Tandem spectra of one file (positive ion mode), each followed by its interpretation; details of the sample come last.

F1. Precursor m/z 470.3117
125.096 100 C8H13O+
417.267 66
99.044 62 C5H7O2+
435.277 61
183.102 56 C10H15O3+
127.075 48 C7H11O2+
267.159 47 C15H23O4+
167.107 46 C10H15O2+
109.065 44 C7H9O+
295.191 40 C17H27O4+
399.255 39
165.091 38 C10H13O2+
153.091 36 C9H13O2+
209.117 31 C12H17O3+
93.070 29 C7H9+
149.096 28
107.086 27 C8H11+
195.102 26 C11H15O3+
123.081 25
135.081 24
133.101 23
95.086 23 C7H11+
Annotation: Likely formula C25H40O7 ([M+NH4]+, ion C25H44NO7+). Estimated probability 0.89. Elutes at 8.0 min.

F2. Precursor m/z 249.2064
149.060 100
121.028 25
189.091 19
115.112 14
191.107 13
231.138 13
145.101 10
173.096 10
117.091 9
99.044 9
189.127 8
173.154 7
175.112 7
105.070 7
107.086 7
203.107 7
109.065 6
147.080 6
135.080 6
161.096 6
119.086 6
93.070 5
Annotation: Likely formula C13H28O4 ([M+H]+, ion C13H29O4+). Much of the strong signal is not assigned to this ion. Elutes at 8.1 min.

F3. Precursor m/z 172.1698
172.170 100 precursor
116.107 20 C6H14NO+ (loss of C4H8)
130.159 20 C8H20N+ (loss of C2H2O)
Annotation: Likely formula C10H21NO ([M+H]+, ion C10H22NO+). Class: Carboxylic acids and derivatives. Estimated probability 0.99. Elutes at 8.4 min.
Structure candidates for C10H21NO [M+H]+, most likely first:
N,N-Dibutylacetamide, CCCCN(CCCC)C(C)=O, p=39%
none of these, p=61%

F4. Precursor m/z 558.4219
117.091 100 C6H13O2+
175.133 39 C9H19O3+
233.175 14 C12H25O4+
115.076 11 C6H11O2+
279.094 8
280.097 7
99.044 6 C5H7O2+
109.065 6 C7H9O+
183.103 5 C10H15O3+
95.049 5 C6H7O+
99.081 4 C6H11O+
111.081 4 C7H11O+
107.086 4 C8H11+
123.080 4
Annotation: Likely PPG (9), CC(O)COC(C)COC(C)COC(C)COC(C)COC(C)COC(C)COC(C)COC(C)CO (C27H56O10, [M+NH4]+). Estimated probability 0.80. Elutes at 8.4 min.
Structure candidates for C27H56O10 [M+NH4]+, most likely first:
PPG (9), CC(O)COC(C)COC(C)COC(C)COC(C)COC(C)COC(C)COC(C)COC(C)CO, p=80%
none of these, p=20%

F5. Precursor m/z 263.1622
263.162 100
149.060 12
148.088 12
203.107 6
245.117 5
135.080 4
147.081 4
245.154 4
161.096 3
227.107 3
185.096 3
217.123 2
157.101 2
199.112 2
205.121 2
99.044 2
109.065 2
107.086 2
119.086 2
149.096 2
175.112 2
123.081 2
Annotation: Ion formula C14H24NaO3+; adduct and structure open. Another ion of the same compound would help confirm this. Elutes at 8.5 min.

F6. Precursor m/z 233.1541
215.107 100
233.154 78 precursor
173.133 45 C13H17+ (loss of C2H4O2)
173.096 44 C12H13O+ (loss of C3H8O)
175.112 39 C12H15O+ (loss of C3H6O)
105.070 34 C8H9+
215.142 33 C15H19O+ (loss of H2O)
145.101 32
131.086 31 C10H11+
197.096 29
187.112 26 C13H15O+ (loss of C2H6O)
145.065 26 C10H9O+ (loss of C5H12O)
95.086 25 C7H11+
157.101 23 C12H13+ (loss of C3H8O2)
119.086 21 C9H11+
159.117 20 C12H15+ (loss of C3H6O2)
147.117 20 C11H15+ (loss of C4H6O2)
197.133 20 C15H17+ (loss of 2 H2O)
159.081 18 C11H11O+ (loss of C4H10O)
133.101 16
187.149 15 C14H19+ (loss of CH2O2)
93.070 15 C7H9+
Annotation: Ion formula C15H21O2+; adduct and structure open. Estimated probability 1.00. Elutes at 8.7 min.

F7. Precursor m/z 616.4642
117.091 100 C6H13O2+
175.133 42 C9H19O3+
233.175 15 C12H25O4+
115.075 13 C6H11O2+
109.065 8 C7H9O+
99.044 7 C5H7O2+
99.080 7 C6H11O+
95.049 5 C6H7O+
111.081 5 C7H11O+
123.080 5
107.086 4 C8H11+
165.091 4 C10H13O2+
291.216 4 C15H31O5+
95.086 4 C7H11+
97.065 4 C6H9O+
85.065 4 C5H9O+
135.080 4
93.070 4 C7H9+
Annotation: Tentatively PPG (10), CC(O)COC(C)COC(C)COC(C)COC(C)COC(C)COC(C)COC(C)COC(C)COC(C)CO (C30H62O11, [M+NH4]+). Estimated probability 0.66. Elutes at 9.1 min.
Structure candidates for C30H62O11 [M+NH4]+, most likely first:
PPG (10), CC(O)COC(C)COC(C)COC(C)COC(C)COC(C)COC(C)COC(C)COC(C)COC(C)CO, p=66%
CC(O)COC(C)COC(C)COC(C)COC(C)COCC(C)OCC(C)OCC(C)OCC(C)OCC(C)O, p=7%
none of these, p=27%

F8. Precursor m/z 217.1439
125.096 100 C8H13O+ (loss of C3H8O3)
97.101 77 C7H13+
203.128 51 C10H19O4+ (loss of CH2)
107.086 30 C8H11+
135.080 23
153.091 19 C9H13O2+ (loss of C2H8O2)
83.086 19 C6H11+
93.070 9 C7H9+
157.122 8 C9H17O2+ (*CCCCCCCC(=O)OC)
79.054 7 C6H7+
81.070 7 C6H9+
159.117 6
157.102 6
175.112 5
Annotation: Likely Dimethyl azelate, COC(=O)CCCCCCCC(=O)OC (C11H20O4, [M+H]+). Class: Fatty Acyls. Estimated probability 0.71. Elutes at 9.3 min.
Structure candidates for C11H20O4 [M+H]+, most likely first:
Dimethyl azelate, COC(=O)CCCCCCCC(=O)OC, p=71%
10-Methoxy-10-oxodecanoic acid, COC(=O)CCCCCCCCC(=O)O, p=4%
none of these, p=25%

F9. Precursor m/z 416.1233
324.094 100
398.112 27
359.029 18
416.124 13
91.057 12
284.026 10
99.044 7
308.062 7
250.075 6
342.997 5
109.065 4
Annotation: Losses from the precursor: H2O to 398.112. Small ions: 99.044 C5H7O2+. Elutes at 9.4 min.

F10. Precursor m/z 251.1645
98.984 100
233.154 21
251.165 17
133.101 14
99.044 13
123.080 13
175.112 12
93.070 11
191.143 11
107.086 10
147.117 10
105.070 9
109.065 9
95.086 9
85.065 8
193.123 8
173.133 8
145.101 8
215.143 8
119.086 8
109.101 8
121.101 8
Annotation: Ion formula C15H23O3+; adduct and structure open. Elutes at 9.4 min.

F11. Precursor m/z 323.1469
323.147 100 precursor
251.125 19 C12H20NaO4+ (loss of C3H4O2)
155.107 6 C9H15O2+
113.096 3 C7H13O+
95.086 2 C7H11+
97.065 2 C6H9O+
263.162 2
109.065 2 C7H9O+
93.070 2 C7H9+
123.081 2
111.080 2 C7H11O+
107.086 2 C8H11+
119.086 1 C9H11+
133.101 1
85.065 1 C5H9O+
95.049 1 C6H7O+
99.044 1 C5H7O2+
305.175 1
109.101 1 C8H13+
121.101 1
135.080 1
137.096 1 C9H13O+
Annotation: Best ion formula, uncertain: C15H24NaO6+. Estimated probability 0.84. Elutes at 9.4 min.

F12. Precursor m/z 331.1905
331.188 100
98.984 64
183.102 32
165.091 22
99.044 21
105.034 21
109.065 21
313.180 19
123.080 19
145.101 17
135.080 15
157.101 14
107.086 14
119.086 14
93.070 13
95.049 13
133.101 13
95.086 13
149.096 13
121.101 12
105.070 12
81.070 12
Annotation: Losses from the precursor: H2O to 313.180. Small ions: 157.101 C12H13+, 119.086 C9H11+, 109.065 C7H9O+, 107.086 C8H11+, 105.070 C8H9+, 99.044 C5H7O2+, 95.086 C7H11+, 95.049 C6H7O+, 93.070 C7H9+, 81.070 C6H9+. Elutes at 9.5 min.

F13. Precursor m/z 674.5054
117.091 100 C6H13O2+
175.133 37 C9H19O3+
233.175 14 C12H25O4+
115.075 14 C6H11O2+
99.081 6 C6H11O+
109.065 5 C7H9O+
99.044 5 C5H7O2+
Annotation: Tentatively PPG (11), CC(O)COC(C)COC(C)COC(C)COC(C)COC(C)COC(C)COC(C)COC(C)COC(C)COC(C)CO (C33H68O12, [M+NH4]+). Class: Organooxygen compounds. Estimated probability 0.68. Elutes at 9.6 min.
Structure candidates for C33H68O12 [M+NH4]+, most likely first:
PPG (11), CC(O)COC(C)COC(C)COC(C)COC(C)COC(C)COC(C)COC(C)COC(C)COC(C)COC(C)CO, p=68%
none of these, p=32%

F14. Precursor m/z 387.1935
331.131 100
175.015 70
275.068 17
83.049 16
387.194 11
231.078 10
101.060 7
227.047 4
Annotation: Best ion formula, uncertain: C21H27N2O5+. Elutes at 9.6 min.

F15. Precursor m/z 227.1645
135.117 100 C10H15+ (loss of C3H8O3)
149.133 96 C11H17+ (loss of C2H6O3)
153.127 71 C10H17O+ (loss of C3H6O2)
95.086 60 C7H11+
109.101 60 C8H13+
93.070 55 C7H9+
151.148 51 C11H19+ (loss of C2H4O3)
107.086 47 C8H11+
121.101 43
191.179 35
79.054 30 C6H7+
177.127 26 C12H17O+ (loss of CH6O2)
123.117 26 C9H15+
97.065 25 C6H9O+
151.112 25 C10H15O+ (loss of C3H8O2)
81.070 24 C6H9+
83.086 21 C6H11+
186.185 19
209.153 14 C13H21O2+ (loss of H2O)
133.101 13
111.080 13 C7H11O+
195.138 13 C12H19O2+ (loss of CH4O)
Annotation: [M+H]+ of C13H22O3; a weak lead is Methyl dihydrojasmonate, CCCCCC1C(=O)CCC1CC(=O)OC or something close to it. Estimated probability 0.50. Elutes at 9.7 min.
Structure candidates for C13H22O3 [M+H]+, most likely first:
Methyl dihydrojasmonate, CCCCCC1C(=O)CCC1CC(=O)OC, p=44%
none of these, p=56%

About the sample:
Source given for the study: environmental samples
Mass spectrometer: Q Exactive
Preparation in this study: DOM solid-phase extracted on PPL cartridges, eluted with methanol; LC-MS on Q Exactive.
Run details: material: seawater dissolved organic matter (PPL extract); setting: water depth 12 m; extract: PPL solid-phase extraction, methanol
Dataset: DOM - Patagonia Fjord
Accession: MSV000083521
